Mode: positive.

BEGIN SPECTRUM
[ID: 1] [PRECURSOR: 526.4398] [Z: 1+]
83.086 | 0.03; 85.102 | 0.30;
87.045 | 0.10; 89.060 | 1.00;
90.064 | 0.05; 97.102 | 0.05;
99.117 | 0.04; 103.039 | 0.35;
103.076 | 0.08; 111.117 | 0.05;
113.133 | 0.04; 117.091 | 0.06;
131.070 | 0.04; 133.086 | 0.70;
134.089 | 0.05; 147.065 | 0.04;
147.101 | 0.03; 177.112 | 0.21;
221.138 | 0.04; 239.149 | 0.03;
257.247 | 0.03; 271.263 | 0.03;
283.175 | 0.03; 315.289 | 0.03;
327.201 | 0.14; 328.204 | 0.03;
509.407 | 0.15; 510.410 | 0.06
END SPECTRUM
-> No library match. No formula scored well. Small ions: 117.091 C6H13O2+, 111.117 C8H15+, 103.076 C5H11O2+, 103.039 C4H7O3+, 89.060 C4H9O2+, 87.045 C4H7O2+, 85.102 C6H13+. Often a marker: 89.060 (polyethylene glycol unit); isomers are possible. tR 5.5 min.

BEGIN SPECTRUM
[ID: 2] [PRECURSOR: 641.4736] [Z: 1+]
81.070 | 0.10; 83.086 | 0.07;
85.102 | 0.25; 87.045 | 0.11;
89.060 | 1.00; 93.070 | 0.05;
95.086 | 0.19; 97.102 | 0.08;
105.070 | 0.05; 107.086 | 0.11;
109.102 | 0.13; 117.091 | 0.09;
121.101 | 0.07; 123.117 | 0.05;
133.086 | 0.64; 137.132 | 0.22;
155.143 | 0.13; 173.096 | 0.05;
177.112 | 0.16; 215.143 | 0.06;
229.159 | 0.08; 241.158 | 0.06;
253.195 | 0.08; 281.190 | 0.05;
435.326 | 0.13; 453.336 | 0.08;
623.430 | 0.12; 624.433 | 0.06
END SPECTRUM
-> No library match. Candidate ion formulas, none certain: C35H65N2O8+ (score 0.39, explains 88%). Small ions: 137.132 C10H17+, 123.117 C9H15+, 121.101 C9H13+, 117.091 C6H13O2+, 109.102 C8H13+, 107.086 C8H11+, 105.070 C8H9+, 97.102 C7H13+, 95.086 C7H11+, 93.070 C7H9+, 89.060 C4H9O2+, 87.045 C4H7O2+, 85.102 C6H13+, 83.086 C6H11+, 81.070 C6H9+. Often a marker: 89.060 (polyethylene glycol unit); isomers are possible. tR 5.5 min.

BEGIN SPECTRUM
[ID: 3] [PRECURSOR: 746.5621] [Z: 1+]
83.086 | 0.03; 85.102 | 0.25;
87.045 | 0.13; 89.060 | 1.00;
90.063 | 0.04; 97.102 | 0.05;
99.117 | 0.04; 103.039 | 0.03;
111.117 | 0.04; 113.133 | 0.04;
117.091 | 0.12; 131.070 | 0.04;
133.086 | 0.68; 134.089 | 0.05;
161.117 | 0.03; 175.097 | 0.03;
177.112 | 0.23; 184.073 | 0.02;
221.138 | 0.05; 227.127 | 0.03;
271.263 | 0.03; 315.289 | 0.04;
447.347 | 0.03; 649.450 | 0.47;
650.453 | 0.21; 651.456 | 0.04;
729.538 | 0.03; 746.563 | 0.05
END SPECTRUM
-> [M+NH4]+ of C37H76O13; a weak lead is CCCCCCCCCCCCCOCCOCCOCCOCCOCCOCCOCCOCCOCCOCCOCCOCCO or something close to it. tR 5.5 min.
Annotated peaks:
- 85.102: C6H13+
- 87.045: C4H7O2+
- 89.060: C4H9O2+
- 97.102: C7H13+
- 111.117: C8H15+
- 117.091: C6H13O2+
- 131.070: C6H11O3+
- 133.086: C6H13O3+
- 177.112: C8H17O4+
- 221.138: C10H21O5+
- 746.563: precursor
Ranked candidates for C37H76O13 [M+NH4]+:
- CCCCCCCCCCCCCOCCOCCOCCOCCOCCOCCOCCOCCOCCOCCOCCOCCO, p=0.37
- CC(C)CCCCCCCCCCOCCOCCOCCOCCOCCOCCOCCOCCOCCOCCOCCOCCO, p=0.04
- not listed, p=0.59

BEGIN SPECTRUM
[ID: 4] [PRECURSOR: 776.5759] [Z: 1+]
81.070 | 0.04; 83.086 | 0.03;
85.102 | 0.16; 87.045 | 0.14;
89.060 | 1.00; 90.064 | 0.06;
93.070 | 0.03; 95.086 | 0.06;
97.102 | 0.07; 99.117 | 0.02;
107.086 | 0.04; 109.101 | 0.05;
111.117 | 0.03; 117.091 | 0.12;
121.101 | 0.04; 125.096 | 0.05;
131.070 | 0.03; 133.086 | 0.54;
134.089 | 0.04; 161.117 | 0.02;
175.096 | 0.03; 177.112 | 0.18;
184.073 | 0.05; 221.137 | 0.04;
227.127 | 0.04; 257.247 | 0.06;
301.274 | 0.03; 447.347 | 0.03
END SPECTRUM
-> C38H82NO14+; most likely C38H78O14 as [M+NH4]+. No structure assigned. tR 5.5 min.
Annotated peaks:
- 81.070: C6H9+
- 85.102: C6H13+
- 87.045: C4H7O2+
- 89.060: C4H9O2+
- 95.086: C7H11+
- 97.102: C7H13+
- 107.086: C8H11+
- 109.101: C8H13+
- 117.091: C6H13O2+
- 133.086: C6H13O3+
- 177.112: C8H17O4+
- 257.247: C16H33O2+
Ranked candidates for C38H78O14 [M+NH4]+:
- CCCCCCCCCCCCOCCOCCOCCOCCOCCOCCOCCOCCOCCOCCOCCOCCOCCO, p=0.30
- not listed, p=0.70

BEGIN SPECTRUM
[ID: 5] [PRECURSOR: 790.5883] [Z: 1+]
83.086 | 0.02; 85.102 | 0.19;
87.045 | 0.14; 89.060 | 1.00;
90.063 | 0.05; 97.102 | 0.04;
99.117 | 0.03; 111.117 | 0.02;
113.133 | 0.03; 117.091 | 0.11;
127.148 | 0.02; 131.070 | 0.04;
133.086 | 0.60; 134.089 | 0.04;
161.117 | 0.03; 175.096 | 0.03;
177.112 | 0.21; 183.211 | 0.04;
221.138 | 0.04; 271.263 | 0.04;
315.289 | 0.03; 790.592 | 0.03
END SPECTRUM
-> C39H84NO14+; most likely C39H80O14 as [M+NH4]+. No structure assigned. tR 5.6 min.
Annotated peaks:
- 85.102: C6H13+
- 87.045: C4H7O2+
- 89.060: C4H9O2+
- 117.091: C6H13O2+
- 131.070: C6H11O3+
- 133.086: C6H13O3+
- 177.112: C8H17O4+
- 790.592: precursor
Ranked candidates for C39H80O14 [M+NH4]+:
- CCCCCCCCCCCCCOCCOCCOCCOCCOCCOCCOCCOCCOCCOCCOCCOCCOCCO, p=0.45
- CC(C)CCCCCCCCCCOCCOCCOCCOCCOCCOCCOCCOCCOCCOCCOCCOCCOCCO, p=0.05
- not listed, p=0.50

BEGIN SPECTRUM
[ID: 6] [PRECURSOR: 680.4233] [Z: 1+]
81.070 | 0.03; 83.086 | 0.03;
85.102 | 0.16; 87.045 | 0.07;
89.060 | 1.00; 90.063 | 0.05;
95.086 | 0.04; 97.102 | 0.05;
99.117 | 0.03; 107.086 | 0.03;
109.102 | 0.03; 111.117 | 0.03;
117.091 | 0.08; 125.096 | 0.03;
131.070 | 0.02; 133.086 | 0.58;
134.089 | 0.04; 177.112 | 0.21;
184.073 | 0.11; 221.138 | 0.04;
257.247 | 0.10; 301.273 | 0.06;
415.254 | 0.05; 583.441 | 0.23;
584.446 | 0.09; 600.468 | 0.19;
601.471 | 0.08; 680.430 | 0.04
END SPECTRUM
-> [M+NH4]+ of C30H62O13S; a weak lead is CCCCCCCCCCCCOCCOCCOCCOCCOCCOCCOCCOCCOCCOS(=O)(=O)O or something close to it. tR 5.5 min.
Annotated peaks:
- 85.102: C6H13+
- 87.045: C4H7O2+
- 89.060: C4H9O2+
- 97.102: C7H13+
- 117.091: C6H13O2+
- 133.086: C6H13O3+
- 177.112: C8H17O4+
- 184.073: C9H12O4+•
- 221.138: C10H21O5+
- 257.247: C16H33O2+
- 301.273: C18H37O3+
- 415.254: C18H39O10+
- 583.441: C30H63O10+ loss of H3NO3S
- 680.430: precursor
Ranked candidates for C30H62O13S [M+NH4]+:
- CCCCCCCCCCCCOCCOCCOCCOCCOCCOCCOCCOCCOCCOS(=O)(=O)O, p=0.53
- not listed, p=0.47

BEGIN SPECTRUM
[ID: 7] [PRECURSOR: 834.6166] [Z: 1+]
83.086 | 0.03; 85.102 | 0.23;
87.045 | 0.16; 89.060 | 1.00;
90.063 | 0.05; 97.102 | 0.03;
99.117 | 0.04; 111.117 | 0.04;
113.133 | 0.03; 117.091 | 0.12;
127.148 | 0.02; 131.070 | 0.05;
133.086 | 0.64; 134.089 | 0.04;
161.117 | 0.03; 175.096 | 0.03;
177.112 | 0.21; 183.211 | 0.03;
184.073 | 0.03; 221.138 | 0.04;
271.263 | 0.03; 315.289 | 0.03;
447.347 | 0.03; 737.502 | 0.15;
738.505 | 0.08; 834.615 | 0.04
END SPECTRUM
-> [M+NH4]+ of C41H84O15; a weak lead is CCCCCCCCCCCCCOCCOCCOCCOCCOCCOCCOCCOCCOCCOCCOCCOCCOCCOCCO or something close to it. tR 5.5 min.
Annotated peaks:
- 85.102: C6H13+
- 87.045: C4H7O2+
- 89.060: C4H9O2+
- 117.091: C6H13O2+
- 131.070: C6H11O3+
- 133.086: C6H13O3+
- 177.112: C8H17O4+
- 834.615: precursor
Ranked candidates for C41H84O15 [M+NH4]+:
- CCCCCCCCCCCCCOCCOCCOCCOCCOCCOCCOCCOCCOCCOCCOCCOCCOCCOCCO, p=0.37
- CC(C)CCCCCCCCCCOCCOCCOCCOCCOCCOCCOCCOCCOCCOCCOCCOCCOCCOCCO, p=0.05
- not listed, p=0.58

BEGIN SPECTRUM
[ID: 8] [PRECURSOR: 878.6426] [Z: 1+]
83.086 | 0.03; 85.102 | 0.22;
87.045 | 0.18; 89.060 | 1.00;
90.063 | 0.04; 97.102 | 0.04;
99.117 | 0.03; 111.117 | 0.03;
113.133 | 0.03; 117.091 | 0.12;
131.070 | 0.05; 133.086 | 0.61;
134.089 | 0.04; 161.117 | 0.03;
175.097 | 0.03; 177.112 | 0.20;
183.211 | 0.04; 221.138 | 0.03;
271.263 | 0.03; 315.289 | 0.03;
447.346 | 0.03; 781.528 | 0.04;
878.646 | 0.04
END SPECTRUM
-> C43H92NO16+; most likely C43H88O16 as [M+NH4]+. No structure assigned. tR 5.5 min.
Annotated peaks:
- 85.102: C6H13+
- 87.045: C4H7O2+
- 89.060: C4H9O2+
- 117.091: C6H13O2+
- 131.070: C6H11O3+
- 133.086: C6H13O3+
- 177.112: C8H17O4+
- 878.646: precursor
Ranked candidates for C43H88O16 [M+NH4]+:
- CCCCCCCCCCCCCOCCOCCOCCOCCOCCOCCOCCOCCOCCOCCOCCOCCOCCOCCOCCO, p=0.36
- CC(C)CCCCCCCCCCOCCOCCOCCOCCOCCOCCOCCOCCOCCOCCOCCOCCOCCOCCOCCO, p=0.07
- not listed, p=0.57

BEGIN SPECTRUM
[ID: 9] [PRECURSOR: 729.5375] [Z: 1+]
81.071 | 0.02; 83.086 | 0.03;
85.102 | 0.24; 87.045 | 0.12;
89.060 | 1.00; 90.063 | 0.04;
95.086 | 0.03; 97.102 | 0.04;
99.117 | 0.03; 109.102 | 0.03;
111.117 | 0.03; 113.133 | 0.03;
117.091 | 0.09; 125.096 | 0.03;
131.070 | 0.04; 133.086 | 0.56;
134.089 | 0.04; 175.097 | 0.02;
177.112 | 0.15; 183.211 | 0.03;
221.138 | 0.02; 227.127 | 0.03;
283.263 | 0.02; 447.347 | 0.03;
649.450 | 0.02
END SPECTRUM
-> Best ion formula, uncertain: C37H77O13+. A better scan would help confirm this. tR 5.5 min.
Annotated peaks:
- 85.102: C6H13+
- 87.045: C4H7O2+
- 89.060: C4H9O2+
- 97.102: C7H13+
- 117.091: C6H13O2+
- 133.086: C6H13O3+
- 177.112: C8H17O4+

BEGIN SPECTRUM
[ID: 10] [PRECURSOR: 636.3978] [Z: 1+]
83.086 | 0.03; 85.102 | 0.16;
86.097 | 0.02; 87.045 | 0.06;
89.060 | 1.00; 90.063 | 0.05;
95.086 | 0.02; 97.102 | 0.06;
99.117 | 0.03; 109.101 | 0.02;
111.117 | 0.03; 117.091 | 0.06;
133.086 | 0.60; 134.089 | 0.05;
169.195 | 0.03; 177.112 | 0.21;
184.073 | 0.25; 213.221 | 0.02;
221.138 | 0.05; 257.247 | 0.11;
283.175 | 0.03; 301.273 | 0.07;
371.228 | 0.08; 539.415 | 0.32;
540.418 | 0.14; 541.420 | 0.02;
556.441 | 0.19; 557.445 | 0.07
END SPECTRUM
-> [M+NH4]+ of C28H58O12S; probably CCCCCCCCCCCCOCCOCCOCCOCCOCCOCCOCCOCCOS(=O)(=O)O or a near isomer. tR 5.5 min.
Annotated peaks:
- 85.102: C6H13+
- 87.045: C4H7O2+
- 89.060: C4H9O2+
- 97.102: C7H13+
- 117.091: C6H13O2+
- 133.086: C6H13O3+
- 177.112: C8H17O4+
- 184.073: C9H12O4+•
- 221.138: C10H21O5+
- 257.247: C16H33O2+
- 301.273: C18H37O3+
- 371.228: C16H35O9+
- 539.415: C28H59O9+ loss of H3NO3S
Ranked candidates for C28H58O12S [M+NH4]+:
- CCCCCCCCCCCCOCCOCCOCCOCCOCCOCCOCCOCCOS(=O)(=O)O, p=0.71
- not listed, p=0.29

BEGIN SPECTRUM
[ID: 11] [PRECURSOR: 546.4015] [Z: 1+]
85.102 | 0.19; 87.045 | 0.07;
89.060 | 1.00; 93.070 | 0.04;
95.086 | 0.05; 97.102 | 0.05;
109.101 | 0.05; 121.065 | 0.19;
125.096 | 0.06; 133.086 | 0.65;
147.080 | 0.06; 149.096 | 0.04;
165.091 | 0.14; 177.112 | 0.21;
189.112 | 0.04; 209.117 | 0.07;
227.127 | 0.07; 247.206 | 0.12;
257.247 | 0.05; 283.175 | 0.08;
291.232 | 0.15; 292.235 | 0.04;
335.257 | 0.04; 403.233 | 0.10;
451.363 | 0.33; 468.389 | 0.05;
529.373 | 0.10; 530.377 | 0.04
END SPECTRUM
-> [M+NH4]+ of C29H52O8; a weak lead is CCCCCCCCCc1ccc(OCCOCCOCCOCCOCCOCCOCCO)cc1 or something close to it. Likely class: Benzene and substituted derivatives. tR 5.5 min.
Annotated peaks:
- 85.102: C6H13+
- 87.045: C4H7O2+
- 93.070: C7H9+
- 95.086: C7H11+
- 97.102: C7H13+
- 109.101: C8H13+
- 121.065: C8H9O+
- 147.080: C10H11O+
- 165.091: C10H13O2+
- 209.117: C12H17O3+
- 227.127: C12H19O4+
- 247.206: C17H27O+
- 257.247: C16H33O2+
- 283.175: C12H27O7+
- 291.232: C19H31O2+
- 403.233: C20H35O8+
- 451.363: C24H51O7+ loss of C5H5NO
- 529.373: C29H53O8+ loss of NH3
Ranked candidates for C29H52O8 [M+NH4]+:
- CCCCCCCCCc1ccc(OCCOCCOCCOCCOCCOCCOCCO)cc1, p=0.22
- CCCCCCC(C)(C)c1ccc(OCCOCCOCCOCCOCCOCCOCCO)cc1, p=0.18
- not listed, p=0.60

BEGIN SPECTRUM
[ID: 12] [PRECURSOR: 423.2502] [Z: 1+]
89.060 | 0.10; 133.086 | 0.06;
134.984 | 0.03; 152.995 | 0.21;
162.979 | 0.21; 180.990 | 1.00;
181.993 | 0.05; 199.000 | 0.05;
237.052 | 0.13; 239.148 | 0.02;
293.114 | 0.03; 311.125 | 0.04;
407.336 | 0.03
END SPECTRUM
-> Likely dibutyl 2-dibutoxyphosphorylbutanedioate, CCCCOC(=O)CC(C(=O)OCCCC)P(=O)(OCCCC)OCCCC (C20H39O7P, [M+H]+). tR 5.5 min.
Annotated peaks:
- 89.060: C4H9O2+
- 133.086: C6H13O3+
- 152.995: C3H6O5P+
- 162.979: C4H4O5P+
- 180.990: C4H6O6P+
- 199.000: C4H8O7P+
- 237.052: C8H14O6P+
Ranked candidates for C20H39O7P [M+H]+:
- dibutyl 2-dibutoxyphosphorylbutanedioate, CCCCOC(=O)CC(C(=O)OCCCC)P(=O)(OCCCC)OCCCC, p=0.75
- not listed, p=0.25

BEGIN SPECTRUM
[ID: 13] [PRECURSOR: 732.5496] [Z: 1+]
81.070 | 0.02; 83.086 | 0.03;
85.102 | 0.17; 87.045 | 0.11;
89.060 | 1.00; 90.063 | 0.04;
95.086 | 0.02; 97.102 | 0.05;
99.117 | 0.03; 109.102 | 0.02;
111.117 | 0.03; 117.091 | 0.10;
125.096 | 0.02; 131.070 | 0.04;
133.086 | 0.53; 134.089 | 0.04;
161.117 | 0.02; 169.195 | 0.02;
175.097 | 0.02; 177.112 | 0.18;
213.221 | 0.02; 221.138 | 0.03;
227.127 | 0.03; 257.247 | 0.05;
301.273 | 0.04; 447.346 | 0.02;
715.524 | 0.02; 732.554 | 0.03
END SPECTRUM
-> [M+NH4]+ of C36H74O13; a weak lead is CCCCCCCCCCCCOCCOCCOCCOCCOCCOCCOCCOCCOCCOCCOCCOCCO or something close to it. tR 5.5 min.
Annotated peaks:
- 85.102: C6H13+
- 87.045: C4H7O2+
- 89.060: C4H9O2+
- 97.102: C7H13+
- 117.091: C6H13O2+
- 133.086: C6H13O3+
- 177.112: C8H17O4+
- 257.247: C16H33O2+
- 732.554: precursor
Ranked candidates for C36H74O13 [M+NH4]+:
- CCCCCCCCCCCCOCCOCCOCCOCCOCCOCCOCCOCCOCCOCCOCCOCCO, p=0.54
- not listed, p=0.46

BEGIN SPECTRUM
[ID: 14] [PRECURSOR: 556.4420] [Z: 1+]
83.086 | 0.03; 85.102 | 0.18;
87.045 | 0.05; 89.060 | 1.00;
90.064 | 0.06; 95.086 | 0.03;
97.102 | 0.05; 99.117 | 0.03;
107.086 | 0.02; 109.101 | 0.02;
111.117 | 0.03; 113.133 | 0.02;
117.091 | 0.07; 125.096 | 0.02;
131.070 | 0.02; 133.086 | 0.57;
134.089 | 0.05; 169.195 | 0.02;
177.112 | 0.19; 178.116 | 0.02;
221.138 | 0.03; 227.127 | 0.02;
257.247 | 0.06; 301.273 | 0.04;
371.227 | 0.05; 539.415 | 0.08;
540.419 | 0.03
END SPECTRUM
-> [M+NH4]+ of C28H58O9; a weak lead is Octaethylene glycol monododecyl ether, CCCCCCCCCCCCOCCOCCOCCOCCOCCOCCOCCOCCO or something close to it. tR 5.5 min.
Annotated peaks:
- 85.102: C6H13+
- 87.045: C4H7O2+
- 89.060: C4H9O2+
- 97.102: C7H13+
- 117.091: C6H13O2+
- 133.086: C6H13O3+
- 177.112: C8H17O4+
- 257.247: C16H33O2+
- 301.273: C18H37O3+
- 371.227: C16H35O9+
- 539.415: C28H59O9+ loss of NH3
Ranked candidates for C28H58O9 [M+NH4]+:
- Octaethylene glycol monododecyl ether, CCCCCCCCCCCCOCCOCCOCCOCCOCCOCCOCCOCCO, p=0.58
- not listed, p=0.42

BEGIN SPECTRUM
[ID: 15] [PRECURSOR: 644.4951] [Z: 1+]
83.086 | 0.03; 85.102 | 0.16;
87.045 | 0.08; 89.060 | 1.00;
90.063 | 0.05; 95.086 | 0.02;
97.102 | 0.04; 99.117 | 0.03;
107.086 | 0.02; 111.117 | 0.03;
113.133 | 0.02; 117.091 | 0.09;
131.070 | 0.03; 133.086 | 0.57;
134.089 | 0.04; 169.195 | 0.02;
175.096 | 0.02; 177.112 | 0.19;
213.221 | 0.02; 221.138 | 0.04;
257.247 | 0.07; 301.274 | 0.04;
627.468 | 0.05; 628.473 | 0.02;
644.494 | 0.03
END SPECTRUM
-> [M+NH4]+ of C32H66O11; a weak lead is CCCCCCCCCCCCOCCOCCOCCOCCOCCOCCOCCOCCOCCOCCO or something close to it. Likely class: Organooxygen compounds. tR 5.5 min.
Annotated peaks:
- 85.102: C6H13+
- 87.045: C4H7O2+
- 89.060: C4H9O2+
- 97.102: C7H13+
- 117.091: C6H13O2+
- 133.086: C6H13O3+
- 177.112: C8H17O4+
- 221.138: C10H21O5+
- 257.247: C16H33O2+
- 301.274: C18H37O3+
- 627.468: C32H67O11+ loss of NH3
- 644.494: precursor
Ranked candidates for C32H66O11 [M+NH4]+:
- CCCCCCCCCCCCOCCOCCOCCOCCOCCOCCOCCOCCOCCOCCO, p=0.66
- CC(C)CC(C)CC(CC(C)C)OCCOCCOCCOCCOCCOCCOCCOCCOCCOCCO, p=0.03
- not listed, p=0.31

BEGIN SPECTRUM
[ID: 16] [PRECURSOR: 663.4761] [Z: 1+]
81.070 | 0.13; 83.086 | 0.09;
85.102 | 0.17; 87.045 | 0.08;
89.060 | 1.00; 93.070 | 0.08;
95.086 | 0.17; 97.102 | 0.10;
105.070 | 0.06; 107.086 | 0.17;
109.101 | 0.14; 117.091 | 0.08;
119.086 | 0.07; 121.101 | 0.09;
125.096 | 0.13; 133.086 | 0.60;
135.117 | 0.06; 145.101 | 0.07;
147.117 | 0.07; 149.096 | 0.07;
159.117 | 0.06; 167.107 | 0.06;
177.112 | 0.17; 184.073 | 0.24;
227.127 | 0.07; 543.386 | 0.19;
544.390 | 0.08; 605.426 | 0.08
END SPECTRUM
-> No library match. No formula scored well. Small ions: 159.117 C12H15+, 147.117 C11H15+, 145.101 C11H13+, 135.117 C10H15+, 121.101 C9H13+, 119.086 C9H11+, 117.091 C6H13O2+, 109.101 C8H13+, 107.086 C8H11+, 105.070 C8H9+, 97.102 C7H13+, 95.086 C7H11+, 93.070 C7H9+, 89.060 C4H9O2+, 87.045 C4H7O2+, 85.102 C6H13+, 83.086 C6H11+, 81.070 C6H9+. Often a marker: 89.060 (polyethylene glycol unit); isomers are possible. tR 5.5 min.

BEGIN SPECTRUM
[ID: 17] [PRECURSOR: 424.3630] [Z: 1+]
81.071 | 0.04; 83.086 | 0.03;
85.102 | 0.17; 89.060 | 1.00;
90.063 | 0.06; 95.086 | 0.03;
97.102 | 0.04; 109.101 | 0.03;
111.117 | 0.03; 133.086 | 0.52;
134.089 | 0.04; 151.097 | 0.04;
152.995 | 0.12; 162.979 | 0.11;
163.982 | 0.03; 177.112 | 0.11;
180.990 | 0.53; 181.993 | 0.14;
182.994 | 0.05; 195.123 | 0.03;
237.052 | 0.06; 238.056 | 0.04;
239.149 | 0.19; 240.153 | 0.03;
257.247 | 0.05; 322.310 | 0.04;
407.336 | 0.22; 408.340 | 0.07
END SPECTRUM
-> [M+NH4]+ of C22H46O6; a weak lead is Laureth-5, CCCCCCCCCCCCOCCOCCOCCOCCOCCO or something close to it. Likely class: Organooxygen compounds. tR 5.6 min.
Annotated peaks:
- 85.102: C6H13+
- 97.102: C7H13+
- 151.097: C6H15O4+
- 239.149: C10H23O6+
- 322.310: C21H40NO+
- 407.336: C22H47O6+ loss of NH3
Ranked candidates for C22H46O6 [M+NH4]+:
- Laureth-5, CCCCCCCCCCCCOCCOCCOCCOCCOCCO, p=0.58
- not listed, p=0.42

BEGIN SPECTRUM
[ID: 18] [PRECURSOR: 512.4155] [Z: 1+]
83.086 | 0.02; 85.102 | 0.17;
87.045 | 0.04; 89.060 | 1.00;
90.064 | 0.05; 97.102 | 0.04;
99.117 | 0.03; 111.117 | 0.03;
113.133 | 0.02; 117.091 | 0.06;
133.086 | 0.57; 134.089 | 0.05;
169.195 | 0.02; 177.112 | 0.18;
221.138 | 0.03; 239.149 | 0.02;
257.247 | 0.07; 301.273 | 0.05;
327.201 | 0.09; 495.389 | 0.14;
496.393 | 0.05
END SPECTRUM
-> [M+NH4]+ of C26H54O8; probably Dodecylheptaglycol, CCCCCCCCCCCCOCCOCCOCCOCCOCCOCCOCCO or a near isomer. Likely class: Organooxygen compounds. tR 5.5 min.
Annotated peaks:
- 85.102: C6H13+
- 87.045: C4H7O2+
- 89.060: C4H9O2+
- 97.102: C7H13+
- 117.091: C6H13O2+
- 133.086: C6H13O3+
- 177.112: C8H17O4+
- 257.247: C16H33O2+
- 327.201: C14H31O8+
- 495.389: C26H55O8+ loss of NH3
Ranked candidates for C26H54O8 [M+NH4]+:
- Dodecylheptaglycol, CCCCCCCCCCCCOCCOCCOCCOCCOCCOCCOCCO, p=0.70
- not listed, p=0.30

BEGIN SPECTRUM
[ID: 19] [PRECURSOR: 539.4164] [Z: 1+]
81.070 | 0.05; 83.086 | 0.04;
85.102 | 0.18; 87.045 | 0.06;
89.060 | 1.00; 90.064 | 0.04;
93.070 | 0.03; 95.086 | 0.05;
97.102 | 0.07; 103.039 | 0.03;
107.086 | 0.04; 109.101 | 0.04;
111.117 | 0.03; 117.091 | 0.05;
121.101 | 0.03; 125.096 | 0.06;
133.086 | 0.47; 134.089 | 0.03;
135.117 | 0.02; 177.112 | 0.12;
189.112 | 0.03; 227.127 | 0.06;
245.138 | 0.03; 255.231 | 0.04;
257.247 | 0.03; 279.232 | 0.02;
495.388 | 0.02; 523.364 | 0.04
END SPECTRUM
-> C28H59O9+; most likely C28H58O9 as [M+H]+. No structure assigned. tR 5.5 min.
Annotated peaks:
- 81.070: C6H9+
- 83.086: C6H11+
- 85.102: C6H13+
- 87.045: C4H7O2+
- 89.060: C4H9O2+
- 95.086: C7H11+
- 97.102: C7H13+
- 107.086: C8H11+
- 109.101: C8H13+
- 117.091: C6H13O2+
- 133.086: C6H13O3+
- 177.112: C8H17O4+
- 227.127: C12H19O4+
Ranked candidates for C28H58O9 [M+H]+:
- Octaethylene glycol monododecyl ether, CCCCCCCCCCCCOCCOCCOCCOCCOCCOCCOCCOCCO, p=0.47
- CC(C)CC(C)CC(CC(C)C)OCCOCCOCCOCCOCCOCCOCCOCCO, p=0.05
- not listed, p=0.48

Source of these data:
Listed for the study as a whole: Homo sapiens, environmental samples
MS platform: Orbitrap (Q-Exactive)
Preparation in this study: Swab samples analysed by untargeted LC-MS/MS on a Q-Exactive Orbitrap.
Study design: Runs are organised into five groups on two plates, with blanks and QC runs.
Material: swab
Repository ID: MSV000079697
